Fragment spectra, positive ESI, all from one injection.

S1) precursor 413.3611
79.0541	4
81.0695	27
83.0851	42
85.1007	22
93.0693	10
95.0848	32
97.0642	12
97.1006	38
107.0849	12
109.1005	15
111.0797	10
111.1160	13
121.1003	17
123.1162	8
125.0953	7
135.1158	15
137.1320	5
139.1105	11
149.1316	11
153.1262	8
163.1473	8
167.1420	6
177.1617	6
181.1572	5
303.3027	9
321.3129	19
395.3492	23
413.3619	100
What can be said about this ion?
Probably MG 22:1, C25H48O4, as [M+H]+. Estimated probability 0.78. RT = 5.6 min.
Peaks: 79.0541 C6H7+; 81.0695 C6H9+; 83.0851 C6H11+; 85.1007 C6H13+; 93.0693 C7H9+; 95.0848 C7H11+; 97.0642 C6H9O+; 97.1006 C7H13+; 107.0849 C8H11+; 109.1005 C8H13+; 111.0797 C7H11O+; 111.1160 C8H15+; 121.1003 C9H13+; 123.1162 C9H15+; 125.0953 C8H13O+; 135.1158 C10H15+; 137.1320 C10H17+; 139.1105 C9H15O+; 149.1316 C11H17+; 153.1262 C10H17O+; 163.1473 C12H19+; 167.1420 C11H19O+; 177.1617 C13H21+; 181.1572 C12H21O+; 303.3027 C22H39+; 321.3129 C22H41O+ (loss of C3H8O3); 395.3492 C25H47O3+ (loss of H2O); 413.3619 C25H49O4+ (precursor)

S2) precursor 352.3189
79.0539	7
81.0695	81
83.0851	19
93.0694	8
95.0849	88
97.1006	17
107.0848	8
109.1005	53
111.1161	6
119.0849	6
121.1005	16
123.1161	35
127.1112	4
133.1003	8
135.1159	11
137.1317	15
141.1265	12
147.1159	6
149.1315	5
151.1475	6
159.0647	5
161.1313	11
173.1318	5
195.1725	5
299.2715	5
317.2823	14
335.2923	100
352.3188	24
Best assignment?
A weak lead: FA 22:3, C22H38O2, [M+NH4]+. Estimated probability 0.55. RT = 5.5 min.
Peaks: 79.0539 C6H7+; 81.0695 C6H9+; 83.0851 C6H11+; 93.0694 C7H9+; 95.0849 C7H11+; 97.1006 C7H13+; 107.0848 C8H11+; 109.1005 C8H13+; 111.1161 C8H15+; 119.0849 C9H11+; 121.1005 C9H13+; 123.1161 C9H15+; 127.1112 C8H15O+; 133.1003 C10H13+; 135.1159 C10H15+; 137.1317 C10H17+; 141.1265 C9H17O+; 147.1159 C11H15+; 149.1315 C11H17+; 151.1475 C11H19+; 161.1313 C12H17+; 173.1318 C13H17+; 195.1725 C13H23O+; 299.2715 C22H35+ (loss of 2 H2O + NH3); 317.2823 C22H37O+ (loss of H2O + NH3); 335.2923 C22H39O2+ (loss of NH3); 352.3188 C22H42NO2+ (precursor)

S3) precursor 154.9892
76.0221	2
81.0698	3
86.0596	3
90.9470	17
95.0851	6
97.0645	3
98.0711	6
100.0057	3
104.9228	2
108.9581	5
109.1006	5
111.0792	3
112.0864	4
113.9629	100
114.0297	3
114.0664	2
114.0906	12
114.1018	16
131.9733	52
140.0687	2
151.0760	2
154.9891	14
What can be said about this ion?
Likely iron adduct ion: FeC4H7N2O+. Estimated probability 0.92. RT = 5.5 min

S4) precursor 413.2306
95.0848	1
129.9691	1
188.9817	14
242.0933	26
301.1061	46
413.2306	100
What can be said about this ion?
Likely formula C20H38O5S ([M+Na]+, ion C20H38NaO5S+). Estimated probability 0.73. RT = 5.5 min.
Peaks: 188.9817 C4H6NaO5S+; 301.1061 C12H22NaO5S+; 413.2306 C20H38NaO5S+ (precursor)
Ranked candidates for C20H38O5S [M+Na]+: CCCCC(CC)COC(=O)CS(=O)CC(=O)OCC(CC)CCCC (in silico): 11%; none of these: 89%

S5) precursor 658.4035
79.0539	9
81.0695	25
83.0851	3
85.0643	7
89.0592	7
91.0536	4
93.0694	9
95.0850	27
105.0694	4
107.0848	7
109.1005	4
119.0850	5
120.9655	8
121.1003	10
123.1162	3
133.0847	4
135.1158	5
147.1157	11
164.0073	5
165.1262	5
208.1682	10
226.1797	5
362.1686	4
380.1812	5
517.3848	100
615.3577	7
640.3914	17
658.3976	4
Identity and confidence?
A weak lead: PE 27:1;O, C32H62NO9P, [M+Na]+. This ion alone may not settle the call. Estimated probability 0.59. RT = 5.5 min.
Peaks: 79.0539 C6H7+; 81.0695 C6H9+; 85.0643 C5H9O+; 91.0536 C7H7+; 93.0694 C7H9+; 95.0850 C7H11+; 105.0694 C8H9+; 107.0848 C8H11+; 109.1005 C8H13+; 119.0850 C9H11+; 121.1003 C9H13+; 135.1158 C10H15+; 147.1157 C11H15+; 164.0073 C2H8NNaO4P+; 165.1262 C11H17O+; 208.1682 C13H22NO+; 226.1797 C13H24NO2+; 362.1686 C14H30NNaO6P+; 380.1812 C16H31NO7P+; 517.3848 C30H54NaO5+; 615.3577 C30H57NaO9P+ (loss of C2H5N); 640.3914 C32H60NNaO8P+ (loss of H2O); 658.3976 C32H62NNaO9P+ (precursor)

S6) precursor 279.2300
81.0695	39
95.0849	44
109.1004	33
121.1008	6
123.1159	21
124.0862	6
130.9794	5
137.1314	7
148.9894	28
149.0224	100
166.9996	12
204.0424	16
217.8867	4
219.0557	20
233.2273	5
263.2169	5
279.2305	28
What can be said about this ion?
Composition C18H31O2+; not identified further. This scan alone may not settle the call. RT = 5.5 min

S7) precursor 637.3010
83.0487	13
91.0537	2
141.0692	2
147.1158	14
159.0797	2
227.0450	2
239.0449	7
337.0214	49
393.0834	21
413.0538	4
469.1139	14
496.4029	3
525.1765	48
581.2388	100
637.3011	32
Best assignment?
Best ion formula, uncertain: C33H51O8P2+. Likely class: Organic phosphoric acids and derivatives. Estimated probability 0.77. RT = 5.5 min.
Peaks: 83.0487 C5H7O+; 147.1158 C11H15+; 239.0449 C11H12O4P+; 337.0214 C11H15O8P2+; 393.0834 C15H23O8P2+; 469.1139 C21H27O8P2+; 525.1765 C25H35O8P2+; 581.2388 C29H43O8P2+ (loss of C4H8); 637.3011 C33H51O8P2+ (precursor)

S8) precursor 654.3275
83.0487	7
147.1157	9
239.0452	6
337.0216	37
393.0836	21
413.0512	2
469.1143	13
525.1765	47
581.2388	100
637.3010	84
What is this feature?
[M+NH4]+ of C33H50O8P2; best candidate, uncertain: CC(C)(C)c1ccc(OP2(=O)OCC3(CO2)COP(=O)(Oc2ccc(C(C)(C)C)cc2C(C)(C)C)OC3)c(C(C)(C)C)c1. Likely class: Organic phosphoric acids and derivatives. Estimated probability 0.66. RT = 5.5 min.
Peaks: 83.0487 C5H7O+; 147.1157 C11H15+; 239.0452 C11H12O4P+; 337.0216 C11H15O8P2+; 393.0836 C15H23O8P2+; 469.1143 C21H27O8P2+; 525.1765 C25H35O8P2+; 581.2388 C29H43O8P2+ (loss of C4H11N); 637.3010 C33H51O8P2+ (loss of NH3)
Ranked candidates for C33H50O8P2 [M+NH4]+: CC(C)(C)c1ccc(OP2(=O)OCC3(CO2)COP(=O)(Oc2ccc(C(C)(C)C)cc2C(C)(C)C)OC3)c(C(C)(C)C)c1: 66%; none of these: 34%

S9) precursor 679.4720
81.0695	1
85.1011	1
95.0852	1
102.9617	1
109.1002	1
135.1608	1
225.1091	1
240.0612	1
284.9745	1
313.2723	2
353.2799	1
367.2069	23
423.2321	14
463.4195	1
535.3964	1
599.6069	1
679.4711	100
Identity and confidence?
Best ion formula, uncertain: C37H68NaO9+. This ion alone may not settle the call. Estimated probability 0.66. RT = 5.7 min.
Peaks: 81.0695 C6H9+; 95.0852 C7H11+; 225.1091 C10H18NaO4+; 313.2723 C19H37O3+; 353.2799 C23H38NaO+; 367.2069 C18H32NaO6+; 423.2321 C21H36NaO7+; 535.3964 C32H55O6+; 679.4711 C37H68NaO9+ (precursor)

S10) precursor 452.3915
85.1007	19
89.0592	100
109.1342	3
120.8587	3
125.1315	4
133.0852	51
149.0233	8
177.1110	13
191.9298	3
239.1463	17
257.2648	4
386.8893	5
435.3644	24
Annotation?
Tentatively CCCCCCCCCCCCCCOCCOCCOCCOCCOCCO or a related isomer (C24H50O6, [M+NH4]+). Likely class: Organooxygen compounds. Estimated probability 0.53. RT = 5.7 min.
Peaks: 85.1007 C6H13+; 125.1315 C9H17+; 435.3644 C24H51O6+ (loss of NH3)
Ranked candidates for C24H50O6 [M+NH4]+: CCCCCCCCCCCCCCOCCOCCOCCOCCOCCO: 53%; none of these: 47%

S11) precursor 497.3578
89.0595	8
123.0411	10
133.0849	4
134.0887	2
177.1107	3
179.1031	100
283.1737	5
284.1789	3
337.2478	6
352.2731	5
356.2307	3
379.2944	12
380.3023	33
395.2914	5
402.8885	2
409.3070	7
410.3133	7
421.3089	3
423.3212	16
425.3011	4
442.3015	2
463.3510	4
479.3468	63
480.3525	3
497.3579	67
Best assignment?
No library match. Candidate ion formulas, none certain: C30H50NaO4+ (90% of fragment height). Top candidate: [M+Na]+ of C30H50O4. Under C30H50NaO4+: fragments: 479.3468 C30H48NaO3+, 409.3070 C28H41O2+, 395.2914 C27H39O2+, 379.2944 C25H40NaO+, 337.2478 C22H34NaO+, 179.1031 C9H16NaO2+, 123.0411 C5H8NaO2+. Losses from the precursor: H2O to 479.3468. RT = 5.6 min

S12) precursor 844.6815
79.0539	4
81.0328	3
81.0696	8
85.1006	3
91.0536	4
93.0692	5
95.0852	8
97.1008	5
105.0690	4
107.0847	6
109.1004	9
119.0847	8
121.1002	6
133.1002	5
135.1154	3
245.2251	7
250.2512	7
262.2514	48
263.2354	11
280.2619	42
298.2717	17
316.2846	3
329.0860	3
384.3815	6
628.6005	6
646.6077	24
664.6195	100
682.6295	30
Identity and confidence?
A weak lead: HexCer 42:1;O4, C48H93NO10, [M+H]+. Estimated probability 0.60. RT = 5.6 min.
Peaks: 79.0539 C6H7+; 81.0696 C6H9+; 93.0692 C7H9+; 95.0852 C7H11+; 97.1008 C7H13+; 107.0847 C8H11+; 109.1004 C8H13+; 119.0847 C9H11+; 121.1002 C9H13+; 133.1002 C10H13+; 245.2251 C18H29+; 250.2512 C17H32N+; 262.2514 C18H32N+; 263.2354 C18H31O+; 280.2619 C18H34NO+; 298.2717 C18H36NO2+; 384.3815 C24H50NO2+; 646.6077 C42H80NO3+; 664.6195 C42H82NO4+; 682.6295 C42H84NO5+

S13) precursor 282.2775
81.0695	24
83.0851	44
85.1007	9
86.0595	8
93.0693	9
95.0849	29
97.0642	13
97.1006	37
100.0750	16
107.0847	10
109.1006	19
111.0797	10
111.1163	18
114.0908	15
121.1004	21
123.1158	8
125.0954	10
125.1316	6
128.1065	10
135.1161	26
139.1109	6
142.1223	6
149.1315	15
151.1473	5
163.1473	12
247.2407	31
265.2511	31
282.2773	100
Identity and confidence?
A weak lead: FA 18:1 amide, C18H35NO, [M+H]+. Estimated probability 0.52. RT = 5.6 min.
Peaks: 81.0695 C6H9+; 83.0851 C6H11+; 85.1007 C6H13+; 86.0595 C4H8NO+; 93.0693 C7H9+; 95.0849 C7H11+; 97.0642 C6H9O+; 97.1006 C7H13+; 100.0750 C5H10NO+; 107.0847 C8H11+; 109.1006 C8H13+; 111.0797 C7H11O+; 111.1163 C8H15+; 114.0908 C6H12NO+; 121.1004 C9H13+; 123.1158 C9H15+; 125.0954 C8H13O+; 125.1316 C9H17+; 128.1065 C7H14NO+; 135.1161 C10H15+; 139.1109 C9H15O+; 142.1223 C8H16NO+; 149.1315 C11H17+; 151.1473 C11H19+; 247.2407 C18H31+ (loss of H2O + NH3); 265.2511 C18H33O+ (loss of NH3); 282.2773 C18H36NO+ (precursor)

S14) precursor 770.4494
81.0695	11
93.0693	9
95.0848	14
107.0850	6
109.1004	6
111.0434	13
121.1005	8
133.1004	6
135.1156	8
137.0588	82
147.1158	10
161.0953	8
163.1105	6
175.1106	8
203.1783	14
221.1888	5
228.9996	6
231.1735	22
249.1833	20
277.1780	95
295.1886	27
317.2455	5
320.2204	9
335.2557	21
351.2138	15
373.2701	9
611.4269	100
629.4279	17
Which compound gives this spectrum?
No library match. No confident formula. Low-mass fragments fit 163.1105 C11H15O+, 147.1158 C11H15+, 135.1156 C10H15+, 133.1004 C10H13+, 121.1005 C9H13+, 111.0434 C6H7O2+, 109.1004 C8H13+, 107.0850 C8H11+, 95.0848 C7H11+, 93.0693 C7H9+, 81.0695 C6H9+. RT = 5.5 min

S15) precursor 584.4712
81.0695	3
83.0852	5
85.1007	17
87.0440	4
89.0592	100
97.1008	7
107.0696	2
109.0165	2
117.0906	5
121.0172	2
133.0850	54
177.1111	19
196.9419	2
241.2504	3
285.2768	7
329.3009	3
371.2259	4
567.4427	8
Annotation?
Tentatively CCCCCCCCCCCCCCOCCOCCOCCOCCOCCOCCOCCOCCO or a related isomer (C30H62O9, [M+NH4]+). Likely class: Organooxygen compounds. Estimated probability 0.65. RT = 5.6 min.
Peaks: 83.0852 C6H11+; 85.1007 C6H13+; 87.0440 C4H7O2+; 89.0592 C4H9O2+; 97.1008 C7H13+; 117.0906 C6H13O2+; 133.0850 C6H13O3+; 177.1111 C8H17O4+; 285.2768 C18H37O2+; 371.2259 C16H35O9+; 567.4427 C30H63O9+ (loss of NH3)
Ranked candidates for C30H62O9 [M+NH4]+: CCCCCCCCCCCCCCOCCOCCOCCOCCOCCOCCOCCOCCO: 65%; none of these: 35%

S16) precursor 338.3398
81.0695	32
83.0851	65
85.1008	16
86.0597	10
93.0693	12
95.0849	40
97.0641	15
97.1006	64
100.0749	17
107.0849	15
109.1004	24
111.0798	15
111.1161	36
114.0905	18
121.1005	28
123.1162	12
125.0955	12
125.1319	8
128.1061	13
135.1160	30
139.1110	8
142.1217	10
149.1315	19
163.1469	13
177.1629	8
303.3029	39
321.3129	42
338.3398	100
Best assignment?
Likely formula C22H43NO ([M+H]+, ion C22H44NO+). Likely class: Fatty Acyls. Estimated probability 0.98. RT = 5.6 min.
Peaks: 81.0695 C6H9+; 83.0851 C6H11+; 85.1008 C6H13+; 86.0597 C4H8NO+; 93.0693 C7H9+; 95.0849 C7H11+; 97.0641 C6H9O+; 97.1006 C7H13+; 100.0749 C5H10NO+; 107.0849 C8H11+; 109.1004 C8H13+; 111.0798 C7H11O+; 111.1161 C8H15+; 114.0905 C6H12NO+; 121.1005 C9H13+; 123.1162 C9H15+; 125.0955 C8H13O+; 125.1319 C9H17+; 128.1061 C7H14NO+; 135.1160 C10H15+; 139.1110 C9H15O+; 142.1217 C8H16NO+; 149.1315 C11H17+; 163.1469 C12H19+; 177.1629 C13H21+; 303.3029 C22H39+ (loss of H2O + NH3); 321.3129 C22H41O+ (loss of NH3); 338.3398 C22H44NO+ (precursor)

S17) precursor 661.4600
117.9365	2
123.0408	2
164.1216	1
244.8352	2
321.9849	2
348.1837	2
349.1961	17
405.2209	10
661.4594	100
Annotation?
Best ion formula, uncertain: C37H66NaO8+. Estimated probability 0.74. RT = 5.7 min.
Peaks: 123.0408 C5H8NaO2+; 349.1961 C18H30NaO5+; 405.2209 C21H34NaO6+; 661.4594 C37H66NaO8+ (precursor)

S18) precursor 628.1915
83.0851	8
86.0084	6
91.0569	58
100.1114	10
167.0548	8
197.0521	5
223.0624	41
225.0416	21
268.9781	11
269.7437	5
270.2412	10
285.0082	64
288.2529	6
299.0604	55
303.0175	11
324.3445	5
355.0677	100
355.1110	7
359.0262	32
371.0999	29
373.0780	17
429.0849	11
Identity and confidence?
Likely siloxane background ion. Estimated probability 0.95. RT = 5.7 min

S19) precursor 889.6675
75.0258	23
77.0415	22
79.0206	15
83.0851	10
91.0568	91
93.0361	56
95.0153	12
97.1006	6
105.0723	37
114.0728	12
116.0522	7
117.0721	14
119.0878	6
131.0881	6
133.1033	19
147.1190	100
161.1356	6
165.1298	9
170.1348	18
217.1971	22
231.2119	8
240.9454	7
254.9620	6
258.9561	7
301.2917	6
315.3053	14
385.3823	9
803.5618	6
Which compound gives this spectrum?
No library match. No confident formula. Low-mass fragments fit 97.1006 C7H13+, 83.0851 C6H11+. RT = 5.8 min

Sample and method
Sample origin: Cucumis melo
Instrument: Q Exactive
Material: seed radicle
Treatment: water control
Project: Bacterized roots 3 (missing samples)
MassIVE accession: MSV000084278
